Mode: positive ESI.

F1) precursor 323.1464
>50%: 193.083 [C9H14NaO3+]; 235.130 [C12H20NaO3+]; 265.104 [C12H18NaO5+]; 323.146 [C15H24NaO6+ precursor]
20-50%: 121.062 [C6H10NaO+]; 123.082; 137.097; 177.089 [C9H14NaO2+]; 191.068 [C9H12NaO3+]; 209.078 [C9H14NaO4+]; 261.115; 321.130; 321.166
5-20%: 74.097; 88.076; 109.101 [C8H13+]; 123.043; 135.116 [C10H15+]; 137.060 [C8H9O2+]; 179.070 [C10H11O3+]; 237.107; 321.206
Result: Tentative composition C15H24NaO6+. This scan alone may not settle the call. Estimated probability 0.74. Elutes at 9.9 min.

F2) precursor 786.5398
>50%: 184.073 [C5H15NO4P+]; 786.540 [C46H77NO7P+ precursor]
5-20%: 185.076
Result: Tentative composition C46H77NO7P+. Another ion of the same compound would help confirm this. Estimated probability 0.56. Elutes at 9.9 min.

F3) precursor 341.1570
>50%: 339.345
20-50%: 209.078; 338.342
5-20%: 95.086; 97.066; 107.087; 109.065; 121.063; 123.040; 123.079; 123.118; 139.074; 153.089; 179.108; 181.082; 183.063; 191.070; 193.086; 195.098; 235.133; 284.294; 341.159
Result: Tentative composition C15H26NaO7+. Another ion of the same compound would help confirm this. Elutes at 10.0 min.

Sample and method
Source given for the study: food metagenome
Instrument: maXis
Preparation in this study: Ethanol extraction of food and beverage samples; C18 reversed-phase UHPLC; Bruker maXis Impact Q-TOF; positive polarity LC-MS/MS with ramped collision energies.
Material: food and beverage
Extract: ethanol
Method: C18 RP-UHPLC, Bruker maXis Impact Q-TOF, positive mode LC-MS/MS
Title: Global Foodomics dataset 3500
Accession: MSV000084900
